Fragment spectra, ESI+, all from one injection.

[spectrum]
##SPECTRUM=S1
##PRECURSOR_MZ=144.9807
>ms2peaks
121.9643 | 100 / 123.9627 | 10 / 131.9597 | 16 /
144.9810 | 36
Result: Likely inorganic or metal-containing ion. Confidence 0.80. RT 841 s.

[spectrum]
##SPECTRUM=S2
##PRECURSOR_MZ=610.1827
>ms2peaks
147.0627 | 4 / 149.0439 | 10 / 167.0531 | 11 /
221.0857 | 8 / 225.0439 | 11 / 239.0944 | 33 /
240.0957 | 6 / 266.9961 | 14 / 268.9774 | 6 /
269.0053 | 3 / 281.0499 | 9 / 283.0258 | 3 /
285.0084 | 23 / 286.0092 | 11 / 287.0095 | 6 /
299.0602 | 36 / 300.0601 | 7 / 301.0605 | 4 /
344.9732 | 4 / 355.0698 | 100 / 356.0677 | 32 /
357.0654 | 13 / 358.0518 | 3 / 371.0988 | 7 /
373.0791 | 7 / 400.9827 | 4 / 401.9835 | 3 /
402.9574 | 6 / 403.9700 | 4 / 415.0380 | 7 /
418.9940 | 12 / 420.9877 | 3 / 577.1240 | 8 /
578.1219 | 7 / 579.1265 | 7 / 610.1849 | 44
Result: Likely siloxane background ion. Confidence 0.95. RT 857 s.

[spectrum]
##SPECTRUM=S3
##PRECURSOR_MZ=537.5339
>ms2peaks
254.2459 | 10 C16H32NO+ / 281.2942 | 15 C18H37N2+ / 282.2790 | 100 C18H36NO+ /
283.2825 | 24 / 284.2847 | 3 / 299.3056 | 17 C18H39N2O+ /
310.3084 | 5 C20H40NO+ / 311.3156 | 2 / 537.5347 | 41 C34H69N2O2+ (precursor)
Result: [M+H]+ of C34H68N2O2; a weak lead is N-[2-(hexadecanoylamino)ethyl]hexadecanamide, CCCCCCCCCCCCCCCC(=O)NCCNC(=O)CCCCCCCCCCCCCCC or something close to it. Class: Fatty Acyls. Confidence 0.67. RT 855 s.
Chance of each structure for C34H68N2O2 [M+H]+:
N-[2-(hexadecanoylamino)ethyl]hexadecanamide, CCCCCCCCCCCCCCCC(=O)NCCNC(=O)CCCCCCCCCCCCCCC (0.67)
not listed (0.33)

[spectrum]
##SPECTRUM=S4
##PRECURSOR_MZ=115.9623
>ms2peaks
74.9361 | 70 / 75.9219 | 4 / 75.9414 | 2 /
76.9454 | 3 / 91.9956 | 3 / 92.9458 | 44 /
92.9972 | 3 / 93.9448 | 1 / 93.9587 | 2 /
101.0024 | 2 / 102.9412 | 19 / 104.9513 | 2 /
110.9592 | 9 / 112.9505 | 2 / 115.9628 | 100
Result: Likely inorganic or metal-containing ion. A better scan would help confirm this. Confidence 0.76. RT 880 s.

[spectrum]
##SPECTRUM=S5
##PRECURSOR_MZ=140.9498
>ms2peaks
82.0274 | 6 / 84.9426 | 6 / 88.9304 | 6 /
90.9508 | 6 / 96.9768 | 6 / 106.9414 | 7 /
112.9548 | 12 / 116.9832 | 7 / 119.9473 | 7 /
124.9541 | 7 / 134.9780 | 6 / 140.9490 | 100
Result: Tentative composition C3H3Cl2O2+. RT 889 s.

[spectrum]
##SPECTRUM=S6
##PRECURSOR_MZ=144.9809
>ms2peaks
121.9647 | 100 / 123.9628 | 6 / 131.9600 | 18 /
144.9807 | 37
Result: Likely inorganic or metal-containing ion. Confidence 0.80. RT 875 s.

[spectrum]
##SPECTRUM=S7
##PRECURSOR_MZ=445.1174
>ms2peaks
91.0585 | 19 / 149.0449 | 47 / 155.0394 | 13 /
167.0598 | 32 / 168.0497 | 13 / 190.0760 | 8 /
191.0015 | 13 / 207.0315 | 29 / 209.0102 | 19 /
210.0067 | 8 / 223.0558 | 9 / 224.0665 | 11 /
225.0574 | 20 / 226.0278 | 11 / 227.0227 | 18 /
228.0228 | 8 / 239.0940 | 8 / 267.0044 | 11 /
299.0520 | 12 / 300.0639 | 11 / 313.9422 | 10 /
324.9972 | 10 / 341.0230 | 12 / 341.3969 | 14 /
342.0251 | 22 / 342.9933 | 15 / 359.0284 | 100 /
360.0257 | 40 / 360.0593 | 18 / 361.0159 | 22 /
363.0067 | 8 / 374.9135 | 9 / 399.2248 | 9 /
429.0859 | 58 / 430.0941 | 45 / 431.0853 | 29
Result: Likely siloxane background ion. A better scan would help confirm this. Confidence 0.91. RT 830 s.

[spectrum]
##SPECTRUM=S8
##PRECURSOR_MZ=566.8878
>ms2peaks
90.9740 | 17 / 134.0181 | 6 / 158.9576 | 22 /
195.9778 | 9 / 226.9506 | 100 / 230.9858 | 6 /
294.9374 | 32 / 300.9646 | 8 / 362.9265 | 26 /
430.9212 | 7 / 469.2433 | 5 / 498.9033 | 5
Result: Likely inorganic or metal-containing ion. Confidence 0.80. RT 877 s.

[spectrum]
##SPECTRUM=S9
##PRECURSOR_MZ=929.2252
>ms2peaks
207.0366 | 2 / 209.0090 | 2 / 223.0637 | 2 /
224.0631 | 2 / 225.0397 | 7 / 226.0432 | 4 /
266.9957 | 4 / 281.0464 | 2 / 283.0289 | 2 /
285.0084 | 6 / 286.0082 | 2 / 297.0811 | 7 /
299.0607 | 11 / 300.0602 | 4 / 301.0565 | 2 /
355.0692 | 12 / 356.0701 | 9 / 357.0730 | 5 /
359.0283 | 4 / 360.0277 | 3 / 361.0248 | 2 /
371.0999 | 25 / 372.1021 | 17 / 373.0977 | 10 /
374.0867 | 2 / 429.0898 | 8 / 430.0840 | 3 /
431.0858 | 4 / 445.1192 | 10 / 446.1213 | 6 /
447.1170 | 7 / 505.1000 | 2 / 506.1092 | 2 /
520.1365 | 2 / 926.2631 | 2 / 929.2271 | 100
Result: Likely siloxane background ion. A better scan would help confirm this. Confidence 0.93. RT 845 s.

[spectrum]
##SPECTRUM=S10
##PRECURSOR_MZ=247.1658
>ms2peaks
107.0566 | 4 / 124.0856 | 100 C6H10N3+ / 125.0841 | 15 /
148.0864 | 5 C8H10N3+ (loss of C4H9N3) / 156.9716 | 5 / 162.0874 | 4 /
164.9873 | 4 / 165.1049 | 6 / 177.9640 | 3 /
187.0042 | 5 / 189.0949 | 4 / 189.1130 | 9 C10H13N4+ (loss of C2H6N2) /
206.9930 | 6 / 219.1253 | 5 / 219.1590 | 7 /
229.1057 | 7 / 240.8810 | 6 / 247.1641 | 10 C12H19N6+ (precursor)
Result: Ion formula C12H19N6+; adduct and structure open. A better scan would help confirm this. Confidence 0.90. RT 878 s.

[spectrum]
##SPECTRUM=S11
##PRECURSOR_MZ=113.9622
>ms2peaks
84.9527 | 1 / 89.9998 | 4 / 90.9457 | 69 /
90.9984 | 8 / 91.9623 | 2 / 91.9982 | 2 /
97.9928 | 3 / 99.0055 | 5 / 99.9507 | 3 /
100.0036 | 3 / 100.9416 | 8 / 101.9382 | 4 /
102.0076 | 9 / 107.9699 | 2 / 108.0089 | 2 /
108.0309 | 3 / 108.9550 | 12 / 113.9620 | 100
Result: Reads as iron adduct ion (FeC2H4NO+). A better scan would help confirm this. Confidence 0.87. RT 884 s.

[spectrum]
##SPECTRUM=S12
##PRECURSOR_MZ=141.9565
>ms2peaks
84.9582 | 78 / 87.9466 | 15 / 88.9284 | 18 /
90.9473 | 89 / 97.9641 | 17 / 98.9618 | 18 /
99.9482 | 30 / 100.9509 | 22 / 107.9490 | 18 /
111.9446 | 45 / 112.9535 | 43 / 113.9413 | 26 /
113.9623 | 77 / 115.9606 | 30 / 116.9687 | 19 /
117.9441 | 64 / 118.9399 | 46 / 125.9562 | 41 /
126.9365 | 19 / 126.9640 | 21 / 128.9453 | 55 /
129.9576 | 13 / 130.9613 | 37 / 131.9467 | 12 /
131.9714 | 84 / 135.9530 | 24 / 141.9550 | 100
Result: Likely inorganic or metal-containing ion. A better scan would help confirm this. Confidence 0.78. RT 886 s.

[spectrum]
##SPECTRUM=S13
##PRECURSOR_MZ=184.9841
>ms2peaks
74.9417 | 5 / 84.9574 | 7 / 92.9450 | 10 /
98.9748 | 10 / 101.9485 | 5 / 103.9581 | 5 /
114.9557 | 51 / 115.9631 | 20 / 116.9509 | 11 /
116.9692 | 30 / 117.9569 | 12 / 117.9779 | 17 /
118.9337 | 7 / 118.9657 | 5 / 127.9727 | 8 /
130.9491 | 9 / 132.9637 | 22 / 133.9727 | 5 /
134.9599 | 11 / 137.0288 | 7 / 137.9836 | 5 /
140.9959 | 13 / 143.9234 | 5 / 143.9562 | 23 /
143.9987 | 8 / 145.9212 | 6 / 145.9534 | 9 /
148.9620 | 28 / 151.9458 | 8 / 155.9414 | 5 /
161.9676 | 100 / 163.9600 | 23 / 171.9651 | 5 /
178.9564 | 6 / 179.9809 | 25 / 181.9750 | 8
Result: Likely inorganic or metal-containing ion. Confidence 0.80. RT 881 s.

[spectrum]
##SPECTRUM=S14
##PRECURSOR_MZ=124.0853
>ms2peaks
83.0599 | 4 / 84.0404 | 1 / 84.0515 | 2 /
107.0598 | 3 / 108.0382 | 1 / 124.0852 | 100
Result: Neutral losses: NH3 to 107.0598. Fragments with one fitting formula: 107.0598 C6H7N2+, 83.0599 C4H7N2+. RT 841 s.

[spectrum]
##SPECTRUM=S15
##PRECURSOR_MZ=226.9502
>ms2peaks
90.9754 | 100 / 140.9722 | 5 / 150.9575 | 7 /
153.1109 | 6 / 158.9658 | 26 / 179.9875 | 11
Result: Reads as salt cluster ion (C3H3O6Na4+). A better scan would help confirm this. Confidence 0.95. RT 871 s.

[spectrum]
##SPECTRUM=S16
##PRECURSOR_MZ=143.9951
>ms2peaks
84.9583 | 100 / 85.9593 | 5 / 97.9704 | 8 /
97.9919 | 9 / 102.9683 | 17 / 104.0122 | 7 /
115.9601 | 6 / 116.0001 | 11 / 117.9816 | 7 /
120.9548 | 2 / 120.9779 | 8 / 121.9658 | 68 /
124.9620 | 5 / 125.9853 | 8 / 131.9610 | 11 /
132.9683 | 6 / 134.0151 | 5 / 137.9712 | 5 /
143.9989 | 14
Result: Likely inorganic or metal-containing ion. Confidence 0.80. RT 889 s.

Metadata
Organism or sample type: Citrus sinensis
Acquired on: maXis 4G
Preparation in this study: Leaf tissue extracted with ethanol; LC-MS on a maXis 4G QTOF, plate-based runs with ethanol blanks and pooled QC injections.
Material: leaf
Strain: Valencia orange
Extract: ethanol
Dataset: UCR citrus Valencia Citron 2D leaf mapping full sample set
